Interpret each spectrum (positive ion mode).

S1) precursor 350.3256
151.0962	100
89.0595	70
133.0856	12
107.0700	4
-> Tentatively 2-[2-(2-tridecoxyethoxy)ethoxy]ethanol, CCCCCCCCCCCCCOCCOCCOCCO or a related isomer (C19H40O4, [M+NH4]+). Likely class: Organooxygen compounds. Estimated probability 0.50. RT = 365 s.
Assigned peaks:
107.0700 C4H11O3+
151.0962 C6H15O4+
Chance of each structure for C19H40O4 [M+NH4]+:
2-[2-(2-tridecoxyethoxy)ethoxy]ethanol, CCCCCCCCCCCCCOCCOCCOCCO: 0.50
2-[2-(2-tridecan-2-yloxyethoxy)ethoxy]ethanol, CCCCCCCCCCCC(C)OCCOCCOCCO: 0.09
not listed: 0.41

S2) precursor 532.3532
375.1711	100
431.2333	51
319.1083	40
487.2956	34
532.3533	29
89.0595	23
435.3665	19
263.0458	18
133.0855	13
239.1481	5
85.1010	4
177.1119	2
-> Losses from the precursor: C2H7N to 487.2956. By mass alone: 133.0855 C6H13O3+, 89.0595 C4H9O2+. Often a marker: 89.0595 (polyethylene glycol unit); isomers are possible. RT = 365 s

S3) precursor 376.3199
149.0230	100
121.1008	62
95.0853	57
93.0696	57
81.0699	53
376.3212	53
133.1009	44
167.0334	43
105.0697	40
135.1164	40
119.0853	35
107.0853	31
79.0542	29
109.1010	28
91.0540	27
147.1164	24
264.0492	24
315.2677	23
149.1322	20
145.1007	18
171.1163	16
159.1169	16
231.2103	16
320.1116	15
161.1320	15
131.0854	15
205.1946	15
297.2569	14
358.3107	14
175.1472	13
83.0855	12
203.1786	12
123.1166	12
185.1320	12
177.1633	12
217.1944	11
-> Ion formula C24H42NO2+; adduct and structure open. Estimated probability 1.00. RT = 367 s.
Assigned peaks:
79.0542 C6H7+
81.0699 C6H9+
83.0855 C6H11+
91.0540 C7H7+
93.0696 C7H9+
95.0853 C7H11+
105.0697 C8H9+
107.0853 C8H11+
109.1010 C8H13+
119.0853 C9H11+
121.1008 C9H13+
123.1166 C9H15+
131.0854 C10H11+
133.1009 C10H13+
135.1164 C10H15+
145.1007 C11H13+
147.1164 C11H15+
149.1322 C11H17+
159.1169 C12H15+
161.1320 C12H17+
171.1163 C13H15+
175.1472 C13H19+
177.1633 C13H21+
185.1320 C14H17+
203.1786 C15H23+
205.1946 C15H25+
217.1944 C16H25+
231.2103 C17H27+
297.2569 C22H33+
315.2677 C22H35O+
358.3107 C24H40NO+
376.3212 C24H42NO2+ precursor

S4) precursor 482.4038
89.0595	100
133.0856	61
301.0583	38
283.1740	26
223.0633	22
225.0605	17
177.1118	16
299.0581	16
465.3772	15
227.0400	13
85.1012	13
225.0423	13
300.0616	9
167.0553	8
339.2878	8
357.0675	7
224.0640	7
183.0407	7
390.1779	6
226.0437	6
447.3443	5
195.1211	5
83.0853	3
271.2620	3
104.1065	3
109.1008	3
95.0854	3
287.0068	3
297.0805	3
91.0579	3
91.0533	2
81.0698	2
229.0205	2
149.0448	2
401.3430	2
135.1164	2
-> Likely formula C25H52O7 ([M+NH4]+, ion C25H56NO7+). Likely class: Organooxygen compounds. A better scan would help confirm this. Estimated probability 0.84. RT = 368 s.
Assigned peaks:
85.1012 C6H13+
167.0553 C5H11O6+
283.1740 C12H27O7+
465.3772 C25H53O7+
Chance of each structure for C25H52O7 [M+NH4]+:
CCCCCCCCCCCCCOCCOCCOCCOCCOCCOCCO: 0.22
CCCCCCCCCCCC(C)OCCOCCOCCOCCOCCOCCO (in silico): 0.06
not listed: 0.72

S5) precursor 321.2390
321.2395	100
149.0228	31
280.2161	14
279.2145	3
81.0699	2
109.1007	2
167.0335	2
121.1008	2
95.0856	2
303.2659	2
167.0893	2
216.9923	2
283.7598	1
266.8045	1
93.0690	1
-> Ion formula C18H34NaO3+; adduct and structure open. Another ion of the same compound would help confirm this. RT = 377 s

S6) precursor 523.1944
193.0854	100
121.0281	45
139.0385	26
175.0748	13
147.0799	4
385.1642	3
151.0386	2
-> Tentative composition C29H31O9+. Another ion of the same compound would help confirm this. Estimated probability 0.80. RT = 377 s.
Assigned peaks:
121.0281 C7H5O2+
139.0385 C7H7O3+
147.0799 C10H11O+
175.0748 C11H11O2+
193.0854 C11H13O3+

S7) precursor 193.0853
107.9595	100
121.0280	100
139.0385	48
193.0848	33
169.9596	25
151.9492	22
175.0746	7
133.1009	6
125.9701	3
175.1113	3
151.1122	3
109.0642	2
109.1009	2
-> Ion formula C11H13O3+; adduct and structure open. A better scan would help confirm this. Estimated probability 0.98. RT = 378 s.
Assigned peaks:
121.0280 C7H5O2+
139.0385 C7H7O3+
175.0746 C11H11O2+
193.0848 C11H13O3+ precursor
Chance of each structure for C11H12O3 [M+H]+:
but-2-enyl 2-hydroxybenzoate, CC=CCOC(=O)c1ccccc1O: 0.10
not listed: 0.90

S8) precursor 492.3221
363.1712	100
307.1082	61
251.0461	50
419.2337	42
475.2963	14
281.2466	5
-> Tentatively bis(2,4-ditert-butylphenyl) hydrogen phosphate, CC(C)(C)c1ccc(OP(=O)(O)Oc2ccc(C(C)(C)C)cc2C(C)(C)C)c(C(C)(C)C)c1 (C28H43O4P, [M+NH4]+). Likely class: Organic phosphoric acids and derivatives. Estimated probability 0.64. RT = 379 s.
Assigned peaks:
251.0461 C12H12O4P+
307.1082 C16H20O4P+
363.1712 C20H28O4P+
419.2337 C24H36O4P+
475.2963 C28H44O4P+
Chance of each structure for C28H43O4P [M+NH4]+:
bis(2,4-ditert-butylphenyl) hydrogen phosphate, CC(C)(C)c1ccc(OP(=O)(O)Oc2ccc(C(C)(C)C)cc2C(C)(C)C)c(C(C)(C)C)c1: 0.64
bis(2,6-ditert-butylphenyl) hydrogen phosphate, CC(C)(C)c1cccc(C(C)(C)C)c1OP(=O)(O)Oc1c(C(C)(C)C)cccc1C(C)(C)C: 0.04
bis(3,5-ditert-butylphenyl) hydrogen phosphate, CC(C)(C)c1cc(OP(=O)(O)Oc2cc(C(C)(C)C)cc(C(C)(C)C)c2)cc(C(C)(C)C)c1: 0.03
not listed: 0.29

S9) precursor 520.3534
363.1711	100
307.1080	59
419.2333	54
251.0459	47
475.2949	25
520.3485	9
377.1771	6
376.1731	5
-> Tentatively bis(2,4-ditert-butylphenyl) ethyl phosphate, CCOP(=O)(Oc1ccc(C(C)(C)C)cc1C(C)(C)C)Oc1ccc(C(C)(C)C)cc1C(C)(C)C (C30H47O4P, [M+NH4]+). Estimated probability 0.64. RT = 380 s.
Assigned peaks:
251.0459 C12H12O4P+
307.1080 C16H20O4P+
363.1711 C20H28O4P+
419.2333 C24H36O4P+
475.2949 C28H44O4P+
520.3485 C30H51NO4P+ precursor
Chance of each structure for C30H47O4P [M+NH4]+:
bis(2,4-ditert-butylphenyl) ethyl phosphate, CCOP(=O)(Oc1ccc(C(C)(C)C)cc1C(C)(C)C)Oc1ccc(C(C)(C)C)cc1C(C)(C)C: 0.64
not listed: 0.36

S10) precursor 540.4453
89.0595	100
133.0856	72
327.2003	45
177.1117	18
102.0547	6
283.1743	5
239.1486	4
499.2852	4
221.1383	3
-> Tentatively CCCCCCCCCCCCCCOCCOCCOCCOCCOCCOCCOCCO or a related isomer (C28H58O8, [M+NH4]+). Likely class: Organooxygen compounds. Estimated probability 0.60. RT = 380 s.
Assigned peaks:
239.1486 C10H23O6+
283.1743 C12H27O7+
327.2003 C14H31O8+
Chance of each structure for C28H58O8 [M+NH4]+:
CCCCCCCCCCCCCCOCCOCCOCCOCCOCCOCCOCCO: 0.60
not listed: 0.40

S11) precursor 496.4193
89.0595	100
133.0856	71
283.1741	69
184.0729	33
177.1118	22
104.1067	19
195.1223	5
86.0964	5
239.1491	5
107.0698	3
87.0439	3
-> By mass alone: 133.0856 C6H13O3+, 104.1067 C5H14NO+, 89.0595 C4H9O2+, 86.0964 C5H12N+. Often a marker: 133.0856 (polyethylene glycol unit), 104.1067 (choline), 89.0595 (polyethylene glycol unit); isomers are possible. RT = 381 s

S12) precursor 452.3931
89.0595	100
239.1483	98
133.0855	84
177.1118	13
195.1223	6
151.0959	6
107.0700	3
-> [M+NH4]+ of C24H50O6; probably CCCCCCCCCCCCCCOCCOCCOCCOCCOCCO or a near isomer. Likely class: Organooxygen compounds. Estimated probability 0.75. RT = 382 s.
Assigned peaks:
151.0959 C6H15O4+
195.1223 C8H19O5+
239.1483 C10H23O6+
Chance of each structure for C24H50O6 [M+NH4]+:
CCCCCCCCCCCCCCOCCOCCOCCOCCOCCO: 0.75
not listed: 0.25

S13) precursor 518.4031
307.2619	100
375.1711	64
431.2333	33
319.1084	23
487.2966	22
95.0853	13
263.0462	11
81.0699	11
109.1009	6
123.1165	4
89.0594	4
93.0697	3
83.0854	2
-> Tentative composition C28H56NO7+. Some main peaks are unassigned, so the spectrum may be mixed. RT = 386 s

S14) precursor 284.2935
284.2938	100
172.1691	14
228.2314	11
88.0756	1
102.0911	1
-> Likely formula C18H37NO ([M+H]+, ion C18H38NO+). Likely class: Fatty Acyls. Estimated probability 0.88. RT = 387 s.
Assigned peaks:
88.0756 C4H10NO+
172.1691 C10H22NO+
228.2314 C14H30NO+
284.2938 C18H38NO+ precursor
Chance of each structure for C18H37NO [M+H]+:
N-(6-methylheptyl)decanamide, CCCCCCCCCC(=O)NCCCCCC(C)C: 0.12
N-butyltetradecanamide, CCCCCCCCCCCCCC(=O)NCCCC: 0.09
8-methyl-N-octylnonanamide, CCCCCCCCNC(=O)CCCCCCC(C)C: 0.07
not listed: 0.72

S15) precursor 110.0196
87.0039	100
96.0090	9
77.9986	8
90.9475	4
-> Probably not a sample metabolite as such: magnesium adduct ion, MgC2H4N3O+. Estimated probability 0.92. RT = 387 s

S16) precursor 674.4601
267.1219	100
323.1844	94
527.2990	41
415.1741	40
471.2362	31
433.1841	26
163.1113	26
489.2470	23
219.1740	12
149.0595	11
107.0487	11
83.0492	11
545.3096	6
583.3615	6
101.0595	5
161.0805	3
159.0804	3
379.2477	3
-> Likely CC(C)(C)c1cc(CCC(=O)OCC(CO)(CO)COC(=O)CCc2cc(C(C)(C)C)c(O)c(C(C)(C)C)c2)cc(C(C)(C)C)c1O (C39H60O8, [M+NH4]+). Likely class: Benzene and substituted derivatives. Estimated probability 0.77. RT = 388 s.
Assigned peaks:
83.0492 C5H7O+
101.0595 C5H9O2+
107.0487 C7H7O+ hydroxybenzyl
149.0595 C9H9O2+
163.1113 C11H15O+
219.1740 C15H23O+ (*Cc1cc(C(C)(C)C)c(O)c(C(C)(C)C)c1)
267.1219 C14H19O5+
323.1844 C18H27O5+
433.1841 C23H29O8+
489.2470 C27H37O8+
545.3096 C31H45O8+
Chance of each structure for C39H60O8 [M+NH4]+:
CC(C)(C)c1cc(CCC(=O)OCC(CO)(CO)COC(=O)CCc2cc(C(C)(C)C)c(O)c(C(C)(C)C)c2)cc(C(C)(C)C)c1O: 0.77
not listed: 0.23

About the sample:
Organism or sample type: Homo sapiens
Acquired on: Q Exactive
Extract: methanol-water (1:1)
Clinical group: no disease reported
Method: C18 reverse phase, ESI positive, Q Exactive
Material: tooth powder
Title: phase2 1000 teeth
